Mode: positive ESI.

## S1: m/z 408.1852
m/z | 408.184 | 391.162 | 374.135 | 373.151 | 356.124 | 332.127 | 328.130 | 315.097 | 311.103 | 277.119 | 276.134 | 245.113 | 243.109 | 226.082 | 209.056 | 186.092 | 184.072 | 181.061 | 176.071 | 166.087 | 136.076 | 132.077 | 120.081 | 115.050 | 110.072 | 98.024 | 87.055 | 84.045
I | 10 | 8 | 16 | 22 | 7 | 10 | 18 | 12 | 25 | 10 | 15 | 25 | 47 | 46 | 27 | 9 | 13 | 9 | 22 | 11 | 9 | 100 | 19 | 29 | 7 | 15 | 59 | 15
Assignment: Ranked ion formulas (unconfirmed): C20H31N3O2PS+, score 0.11. By mass alone: 136.076 C8H10NO+, 120.081 C8H10N+, 115.050 C4H7N2O2+, 110.072 C5H8N3+, 98.024 C4H4NO2+, 87.055 C3H7N2O+, 84.045 C4H6NO+. Eluted at 1.2 min.

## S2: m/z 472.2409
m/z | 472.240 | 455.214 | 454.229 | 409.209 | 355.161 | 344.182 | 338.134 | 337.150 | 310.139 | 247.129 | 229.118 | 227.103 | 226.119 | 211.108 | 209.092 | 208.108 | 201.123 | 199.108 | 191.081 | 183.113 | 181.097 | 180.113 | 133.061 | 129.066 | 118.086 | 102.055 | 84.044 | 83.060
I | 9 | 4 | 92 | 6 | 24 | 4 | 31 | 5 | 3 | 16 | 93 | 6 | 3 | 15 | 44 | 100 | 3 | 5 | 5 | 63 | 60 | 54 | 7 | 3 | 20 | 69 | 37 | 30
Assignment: C20H34N5O8+; most likely C20H33N5O8 as [M+H]+. No structure assigned. (p = 0.72). Eluted at 1.2 min.
Peak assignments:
- 83.060 = C4H7N2+
- 84.044 = C4H6NO+
- 102.055 = C4H8NO2+
- 118.086 = C5H12NO2+
- 133.061 = C4H9N2O3+
- 180.113 = C9H14N3O+
- 181.097 = C9H13N2O2+
- 183.113 = C9H15N2O2+
- 191.081 = C10H11N2O2+
- 199.108 = C9H15N2O3+
- 208.108 = C10H14N3O2+
- 209.092 = C10H13N2O3+
- 211.108 = C10H15N2O3+
- 227.103 = C10H15N2O4+
- 229.118 = C10H17N2O4+
- 247.129 = C10H19N2O5+
- 337.150 = C15H21N4O5+
- 338.134 = C15H20N3O6+
- 355.161 = C15H23N4O6+
- 409.209 = C19H29N4O6+ loss of CH5NO2
- 454.229 = C20H32N5O7+ loss of H2O
- 455.214 = C20H31N4O8+ loss of NH3
- 472.240 = C20H34N5O8+ precursor
Ranked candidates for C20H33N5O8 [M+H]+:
- 13% CC(C)C(NC(=O)C(CCC(=O)O)NC(=O)C1CCCN1C(=O)C(N)CCC(N)=O)C(=O)O (in silico)
- 3% CC(C)C(NC(=O)C(CCC(=O)O)NC(=O)C(CCC(N)=O)NC(=O)C1CCCN1)C(=O)O (in silico)
- 84% something else

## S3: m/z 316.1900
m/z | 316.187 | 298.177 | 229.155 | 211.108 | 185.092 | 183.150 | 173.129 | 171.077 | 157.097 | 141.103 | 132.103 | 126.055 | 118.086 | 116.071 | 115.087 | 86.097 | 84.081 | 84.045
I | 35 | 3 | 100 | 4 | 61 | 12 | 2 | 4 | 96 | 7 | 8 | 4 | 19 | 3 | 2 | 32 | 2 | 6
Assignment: By mass alone: 141.103 C7H13N2O+, 132.103 C6H14NO2+, 118.086 C5H12NO2+, 86.097 C5H12N+, 84.045 C4H6NO+. Eluted at 1.2 min.

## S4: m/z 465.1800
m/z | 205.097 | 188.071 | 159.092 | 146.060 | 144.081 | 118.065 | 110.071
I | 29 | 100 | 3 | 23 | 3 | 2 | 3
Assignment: Tentative composition C21H29N4O6S+. (p = 0.61). Eluted at 1.2 min.
Peak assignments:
- 146.060 = C9H8NO+
- 188.071 = C11H10NO2+
- 205.097 = C11H13N2O2+
Ranked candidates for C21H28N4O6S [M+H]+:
- 15% CSCCC(NC(=O)C(N)CCC(=O)O)C(=O)NC(Cc1c[nH]c2ccccc12)C(=O)O
- 10% CSCCC(N)C(=O)NC(CCC(=O)O)C(=O)NC(Cc1c[nH]c2ccccc12)C(=O)O
- 75% something else

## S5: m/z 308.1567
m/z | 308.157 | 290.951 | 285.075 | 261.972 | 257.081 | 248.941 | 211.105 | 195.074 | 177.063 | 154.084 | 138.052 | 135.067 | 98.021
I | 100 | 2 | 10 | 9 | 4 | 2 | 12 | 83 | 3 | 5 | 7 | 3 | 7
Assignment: C13H23N3NaO4+; most likely C13H23N3O4 as [M+Na]+. No structure assigned. (p = 0.89). Eluted at 1.1 min.
Peak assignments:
- 98.021 = C2H5NNaO2+
- 138.052 = C5H9NNaO2+
- 154.084 = C6H13NNaO2+
- 195.074 = C7H12N2NaO3+
- 211.105 = C8H16N2NaO3+ loss of C5H7NO
- 308.157 = C13H23N3NaO4+ precursor

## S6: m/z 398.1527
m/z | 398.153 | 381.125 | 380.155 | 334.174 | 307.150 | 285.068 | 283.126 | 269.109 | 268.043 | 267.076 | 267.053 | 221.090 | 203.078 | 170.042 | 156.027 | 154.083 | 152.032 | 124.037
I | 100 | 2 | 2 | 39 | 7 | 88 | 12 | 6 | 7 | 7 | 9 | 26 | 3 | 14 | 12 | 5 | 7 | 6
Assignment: Composition C15H25N3NaO8+; not identified further. Another ion of the same compound would help confirm this. Eluted at 1.1 min.

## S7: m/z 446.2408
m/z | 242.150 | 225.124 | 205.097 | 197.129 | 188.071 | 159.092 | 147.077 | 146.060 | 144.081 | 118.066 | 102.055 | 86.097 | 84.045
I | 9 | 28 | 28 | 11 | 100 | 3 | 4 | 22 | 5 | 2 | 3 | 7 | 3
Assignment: C22H32N5O5+; most likely C22H31N5O5 as [M+H]+. No structure assigned. (p = 1.00). Eluted at 1.2 min.
Peak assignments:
- 86.097 = C5H12N+
- 144.081 = C10H10N+
- 146.060 = C9H8NO+
- 188.071 = C11H10NO2+
- 197.129 = C10H17N2O2+
- 205.097 = C11H13N2O2+
- 225.124 = C11H17N2O3+
- 242.150 = C11H20N3O3+
Ranked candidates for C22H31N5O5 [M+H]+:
- 25% CC(C)CC(NC(=O)C(N)CCC(N)=O)C(=O)NC(Cc1c[nH]c2ccccc12)C(=O)O
- 6% CCC(C)C(NC(=O)C(N)CCC(N)=O)C(=O)NC(Cc1c[nH]c2ccccc12)C(=O)O
- 5% CC(C)CC(N)C(=O)NC(CCC(N)=O)C(=O)NC(Cc1c[nH]c2ccccc12)C(=O)O
- 64% something else

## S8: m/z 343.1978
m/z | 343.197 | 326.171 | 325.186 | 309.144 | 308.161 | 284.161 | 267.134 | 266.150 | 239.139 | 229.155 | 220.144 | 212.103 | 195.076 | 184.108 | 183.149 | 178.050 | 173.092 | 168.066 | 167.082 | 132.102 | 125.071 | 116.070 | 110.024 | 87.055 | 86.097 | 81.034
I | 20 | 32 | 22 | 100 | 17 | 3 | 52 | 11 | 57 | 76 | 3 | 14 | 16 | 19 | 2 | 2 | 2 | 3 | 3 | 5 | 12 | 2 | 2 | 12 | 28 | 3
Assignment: Tentative composition C15H27N4O5+. (p = 0.77). Eluted at 1.2 min.
Peak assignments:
- 86.097 = C5H12N+
- 87.055 = C3H7N2O+
- 125.071 = C6H9N2O+
- 132.102 = C6H14NO2+
- 184.108 = C8H14N3O2+
- 195.076 = C9H11N2O3+
- 212.103 = C9H14N3O3+
- 229.155 = C11H21N2O3+
- 239.139 = C12H19N2O3+
- 266.150 = C13H20N3O3+ loss of C2H7NO2
- 267.134 = C13H19N2O4+ loss of C2H8N2O
- 308.161 = C15H22N3O4+ loss of H2O + NH3
- 325.186 = C15H25N4O4+ loss of H2O
- 326.171 = C15H24N3O5+ loss of NH3
- 343.197 = C15H27N4O5+ precursor

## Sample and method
The study covers: Pseudomonas, Bacillus
MS platform: Q Exactive
Preparation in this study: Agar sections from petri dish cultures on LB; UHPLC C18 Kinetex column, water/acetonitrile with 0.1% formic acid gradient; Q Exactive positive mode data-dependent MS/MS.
Sample metadata: time: 96 h; medium: LB agar
Study: Pseud Bac timecourse 2
